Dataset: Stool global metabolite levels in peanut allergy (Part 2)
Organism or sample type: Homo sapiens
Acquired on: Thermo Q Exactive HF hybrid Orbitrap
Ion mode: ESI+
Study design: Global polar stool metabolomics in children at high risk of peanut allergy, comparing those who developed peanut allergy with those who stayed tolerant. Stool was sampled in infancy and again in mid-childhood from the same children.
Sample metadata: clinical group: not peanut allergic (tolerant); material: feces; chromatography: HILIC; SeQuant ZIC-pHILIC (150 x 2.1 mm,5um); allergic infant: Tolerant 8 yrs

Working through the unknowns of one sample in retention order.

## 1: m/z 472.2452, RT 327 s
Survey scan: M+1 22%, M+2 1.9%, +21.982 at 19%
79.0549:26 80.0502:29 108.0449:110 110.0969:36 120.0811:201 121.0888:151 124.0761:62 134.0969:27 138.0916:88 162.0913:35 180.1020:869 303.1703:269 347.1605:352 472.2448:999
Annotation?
By mass alone: 138.0916 C8H12NO+, 124.0761 C7H10NO+, 120.0811 C8H10N+, 108.0449 C6H6NO+. Often a marker: 120.0811 (phenylalanine immonium); isomers are possible. Ranked ion formulas (unconfirmed): C25H34N3O6+ (score 0.15, explains 97%).

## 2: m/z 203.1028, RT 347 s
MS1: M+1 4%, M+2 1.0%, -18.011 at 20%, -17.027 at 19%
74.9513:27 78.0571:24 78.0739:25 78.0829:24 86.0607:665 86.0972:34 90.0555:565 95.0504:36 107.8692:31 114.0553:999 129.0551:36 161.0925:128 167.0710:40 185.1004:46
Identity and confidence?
Losses from the precursor: C2H2O to 161.0925. Fragments: 161.0925 C6H13N2O3+, 114.0553 C5H8NO2+, 90.0555 C3H8NO2+, 86.0607 C4H8NO+. Tentatively 2-[[(2S)-2-acetamidopropanoyl]amino]propanoic acid, CC(=O)NC(C)C(=O)NC(C)C(=O)O or a related isomer (C8H14N2O4, [M+H]+). (p = 0.50).
Candidates for C8H14N2O4 [M+H]+, with the chance of each: 2-[[(2S)-2-acetamidopropanoyl]amino]propanoic acid, CC(=O)NC(C)C(=O)NC(C)C(=O)O, p=50%; none of these, p=50%

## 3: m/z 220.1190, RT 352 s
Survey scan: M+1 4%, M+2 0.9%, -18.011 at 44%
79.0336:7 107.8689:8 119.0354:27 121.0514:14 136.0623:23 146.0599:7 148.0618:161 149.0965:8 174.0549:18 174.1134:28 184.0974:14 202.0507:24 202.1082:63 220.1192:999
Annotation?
Losses from the precursor: H2O to 202.1082. Fragment formulas: 202.1082 C10H12N5+, 148.0618 C6H6N5+, 136.0623 C5H6N5+, 119.0354 C5H3N4+. [M+H]+ of C10H13N5O, probably Zeatin, CC(=CCNc1nc[nH]c2ncnc1-2)CO. (p = 0.83).
Candidates for C10H13N5O [M+H]+, with the chance of each: Zeatin, CC(=CCNc1nc[nH]c2ncnc1-2)CO, p=83%; none of these, p=17%

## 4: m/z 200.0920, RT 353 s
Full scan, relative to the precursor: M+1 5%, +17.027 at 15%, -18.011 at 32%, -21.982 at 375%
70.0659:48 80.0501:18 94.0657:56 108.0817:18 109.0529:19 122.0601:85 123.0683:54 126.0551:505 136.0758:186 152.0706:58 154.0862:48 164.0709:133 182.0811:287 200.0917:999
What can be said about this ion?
Losses from the precursor: H2O to 182.0811, 2 H2O to 164.0709, CH2O2 + H2O to 136.0758. Main product ions: 182.0811 C9H12NO3+, 164.0709 C9H10NO2+, 152.0706 C8H10NO2+, 136.0758 C8H10NO+, 126.0551 C6H8NO2+, 122.0601 C7H8NO+. Ion C9H14NO4+, likely [M+H]+ of C9H13NO4; structure open. (p = 0.85).
Candidates for C9H13NO4 [M+H]+, with the chance of each: Cc1ncc(CO)c(C(O)CO)c1O (in silico), p=15%; 1-(3-hydroxy-6-methyl-2-pyridinyl)propane-1,2,3-triol, Cc1ccc(O)c(C(O)C(O)CO)n1, p=5%; CC(=O)C1=CC(=O)CC(O)C(CO)N1, p=4%; none of these, p=76%

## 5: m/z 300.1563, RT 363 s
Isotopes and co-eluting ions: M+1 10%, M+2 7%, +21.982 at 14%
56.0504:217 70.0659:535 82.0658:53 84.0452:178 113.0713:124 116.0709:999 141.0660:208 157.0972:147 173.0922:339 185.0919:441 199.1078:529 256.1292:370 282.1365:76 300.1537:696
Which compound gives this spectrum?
By mass alone: 173.0922 C7H13N2O3+, 157.0972 C7H13N2O2+, 141.0660 C6H9N2O2+, 116.0709 C5H10NO2+, 113.0713 C5H9N2O+, 84.0452 C4H6NO+, 82.0658 C5H8N+, 70.0659 C4H8N+. Often a marker: 84.0452 (glutamate or glutamine fragment), 70.0659 (proline immonium); isomers are possible. Ranked ion formulas (unconfirmed): C13H22N3O5+ (score 0.13, explains 83%).

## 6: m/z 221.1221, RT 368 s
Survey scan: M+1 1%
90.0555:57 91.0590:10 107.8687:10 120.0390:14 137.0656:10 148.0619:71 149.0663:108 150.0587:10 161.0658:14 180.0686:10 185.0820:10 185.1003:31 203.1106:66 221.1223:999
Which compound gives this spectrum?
Losses from the precursor: H2O to 203.1106, 2 H2O to 185.1003. Composition C9H18NO5+; not identified further. The selected precursor is its M+1 isotope peak.

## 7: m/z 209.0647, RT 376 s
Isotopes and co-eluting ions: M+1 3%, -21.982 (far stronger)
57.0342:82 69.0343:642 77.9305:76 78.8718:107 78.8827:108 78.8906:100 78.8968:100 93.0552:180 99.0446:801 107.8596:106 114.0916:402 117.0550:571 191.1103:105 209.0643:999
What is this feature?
By mass alone: 117.0550 C5H9O3+, 99.0446 C5H7O2+, 93.0552 C3H9O3+, 57.0342 C3H5O+.

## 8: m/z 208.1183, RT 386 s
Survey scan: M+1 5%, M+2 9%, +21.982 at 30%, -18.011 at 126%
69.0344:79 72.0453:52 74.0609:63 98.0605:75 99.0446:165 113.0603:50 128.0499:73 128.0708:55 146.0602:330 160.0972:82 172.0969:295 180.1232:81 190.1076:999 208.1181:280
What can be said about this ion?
Losses from the precursor: H2O to 190.1076, 2 H2O to 172.0969. Ion C8H18NO5+, likely [M+H]+ of C8H17NO5; structure open. (p = 0.88)
